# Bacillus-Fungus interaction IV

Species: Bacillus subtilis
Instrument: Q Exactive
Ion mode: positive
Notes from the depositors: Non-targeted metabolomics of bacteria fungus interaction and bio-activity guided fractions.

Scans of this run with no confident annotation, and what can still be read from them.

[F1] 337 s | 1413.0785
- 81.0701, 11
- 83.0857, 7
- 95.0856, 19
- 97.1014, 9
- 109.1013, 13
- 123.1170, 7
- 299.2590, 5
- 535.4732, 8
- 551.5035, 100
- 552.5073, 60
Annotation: Small ions: 123.1170 C9H15+, 109.1013 C8H13+, 97.1014 C7H13+, 95.0856 C7H11+, 83.0857 C6H11+, 81.0701 C6H9+.

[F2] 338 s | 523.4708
- 81.0701, 41 C6H9+
- 83.0857, 25 C6H11+
- 85.1013, 15 C6H13+
- 95.0856, 53 C7H11+
- 97.1013, 20 C7H13+
- 109.1013, 26 C8H13+
- 111.1170, 13 C8H15+
- 123.1168, 15 C9H15+
- 137.1328, 10 C10H17+
- 523.4727, 100 precursor
Annotation: Ion formula probably C33H63O4+.

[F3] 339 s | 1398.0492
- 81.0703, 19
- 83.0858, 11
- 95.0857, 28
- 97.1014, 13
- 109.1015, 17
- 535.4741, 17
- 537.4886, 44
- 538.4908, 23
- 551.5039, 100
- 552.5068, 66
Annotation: The ion is C72H149O24+. This ion alone may not settle the call. Some main peaks are unassigned, so the spectrum may be mixed.

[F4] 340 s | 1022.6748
- 84.0446, 18 C4H6NO+
- 86.0966, 100 C5H12N+
- 199.1806, 31 C11H23N2O+
- 201.1235, 21 C9H17N2O3+
- 227.1756, 28 C12H23N2O2+
- 229.1185, 13
- 338.2332, 21
- 356.2436, 19
- 441.2718, 14
- 685.4500, 23
Annotation: C52H92N7O13+; most likely C52H91N7O13 as [M+H]+. No structure assigned.
Chance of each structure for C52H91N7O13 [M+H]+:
- Surfactin B, CC(C)CCCCCCCCC1CC(=O)NC(CCC(=O)O)C(=O)NC(CC(C)C)C(=O)NC(CC(C)C)C(=O)NC(C(C)C)C(=O)NC(CC(=O)O)C(=O)NC(CC(C)C)C(=O)NC(CC(C)C)C(=O)O1, p=0.30
- CCC(C)CCCCCCCC1CC(=O)NC(CCC(=O)O)C(=O)NC(CC(C)C)C(=O)NC(CC(C)C)C(=O)NC(C(C)C)C(=O)NC(CC(=O)O)C(=O)NC(CC(C)C)C(=O)NC(CC(C)C)C(=O)O1, p=0.17
- CCC(C)C1NC(=O)C(CC(C)C)NC(=O)C(CC(=O)O)NC(=O)C(C(C)C)NC(=O)C(CC(C)C)NC(=O)C(CC(C)C)NC(=O)C(CCC(=O)O)NC(=O)CC(CCCCCCCCC(C)C)OC1=O, p=0.16
- Surfactin, CCCCCCCCCCCC1CC(=O)NC(CCC(=O)O)C(=O)NC(CC(C)C)C(=O)NC(CC(C)C)C(=O)NC(C(C)C)C(=O)NC(CC(=O)O)C(=O)NC(CC(C)C)C(=O)NC(CC(C)C)C(=O)O1, p=0.09
- other, p=0.28

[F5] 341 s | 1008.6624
- 84.0446, 21 C4H6NO+
- 86.0966, 100 C5H12N+
- 185.1650, 15 C10H21N2O+
- 199.1806, 34 C11H23N2O+
- 201.1235, 27 C9H17N2O3+
- 227.1756, 29 C12H23N2O2+
- 328.1870, 17
- 338.2331, 19
- 356.2436, 21
- 671.4343, 19
Annotation: C51H90N7O13+; most likely C51H89N7O13 as [M+H]+. No structure assigned.
Chance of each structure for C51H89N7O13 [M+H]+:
- CC(C)CCCCCCCCC1CC(=O)NC(CCC(=O)O)C(=O)NC(CC(C)C)C(=O)NC(CC(C)C)C(=O)NC(C(C)C)C(=O)NC(CC(=O)O)C(=O)NC(CC(C)C)C(=O)NC(C(C)C)C(=O)O1, p=0.27
- CCCCCCCCCCCC1CC(=O)NC(CCC(=O)O)C(=O)NC(CC(C)C)C(=O)NC(CC(C)C)C(=O)NC(C(C)C)C(=O)NC(CC(=O)O)C(=O)NC(CC(C)C)C(=O)NC(C(C)C)C(=O)O1 (in silico), p=0.05
- CCC(C)CCCCCCCC1CC(=O)NC(CCC(=O)O)C(=O)NC(CC(C)C)C(=O)NC(CC(C)C)C(=O)NC(C(C)C)C(=O)NC(CC(=O)O)C(=O)NC(CC(C)C)C(=O)NC(C(C)C)C(=O)O1, p=0.04
- other, p=0.64

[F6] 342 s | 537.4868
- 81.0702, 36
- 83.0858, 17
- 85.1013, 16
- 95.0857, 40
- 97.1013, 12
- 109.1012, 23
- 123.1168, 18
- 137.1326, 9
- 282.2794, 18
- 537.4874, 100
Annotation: Small ions: 137.1326 C10H17+, 123.1168 C9H15+, 109.1012 C8H13+, 97.1013 C7H13+, 95.0857 C7H11+, 85.1013 C6H13+, 83.0858 C6H11+, 81.0702 C6H9+.

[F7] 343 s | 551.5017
- 81.0702, 25 C6H9+
- 83.0856, 16 C6H11+
- 85.1014, 14 C6H13+
- 91.9009, 7
- 95.0857, 37 C7H11+
- 97.1013, 19 C7H13+
- 109.1013, 24 C8H13+
- 111.1170, 7 C8H15+
- 123.1170, 14 C9H15+
- 551.5048, 100 precursor
Annotation: Ion formula probably C35H67O4+.

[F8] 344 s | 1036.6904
- 84.0446, 20 C4H6NO+
- 86.0966, 100 C5H12N+
- 102.0550, 13 C4H8NO2+
- 199.1805, 31 C11H23N2O+
- 201.1235, 23 C9H17N2O3+
- 227.1756, 27 C12H23N2O2+
- 229.1187, 13
- 352.2484, 21
- 370.2589, 19
- 685.4499, 19
Annotation: C53H94N7O13+; most likely C53H93N7O13 as [M+H]+. No structure assigned.
Chance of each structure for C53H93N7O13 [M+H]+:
- Surfactin C, CC(C)CCCCCCCCCC1CC(O)=NC(CCC(=O)O)C(O)=NC(CC(C)C)C(O)=NC(CC(C)C)C(O)=NC(C(C)C)C(O)=NC(CC(=O)O)C(O)=NC(CC(C)C)C(O)=NC(CC(C)C)C(=O)O1, p=0.30
- CCCCCCCCCCCCC1CC(=O)NC(CCC(=O)O)C(=O)NC(CC(C)C)C(=O)NC(CC(C)C)C(=O)NC(C(C)C)C(=O)NC(CC(=O)O)C(=O)NC(CC(C)C)C(=O)NC(CC(C)C)C(=O)O1, p=0.15
- CC(C)CCCCCCCCCCC1OC(=O)C(CC(C)C)NC(=O)C(CC(C)C)NC(=O)C(CC(=O)O)NC(=O)C(C(C)C)NC(=O)C(CC(C)C)NC(=O)C(CC(C)C)NC(=O)C(CCC(=O)O)NC1=O, p=0.07
- CCC(C)CCCCCCCCC1CC(O)=NC(CCC(=O)O)C(O)=NC(CC(C)C)C(O)=NC(CC(C)C)C(O)=NC(C(C)C)C(O)=NC(CC(=O)O)C(O)=NC(CC(C)C)C(O)=NC(CC(C)C)C(=O)O1, p=0.06
- CCC(C)CCCCCCCCC1CC(=O)NC(CCC(=O)O)C(=O)NC(CC(C)C)C(=O)NC(CC(C)C)C(=O)NC(C(C)C)C(=O)NC(CC(=O)O)C(=O)NC(CC(C)C)C(=O)NC(C(C)CC)C(=O)O1, p=0.05
- other, p=0.37
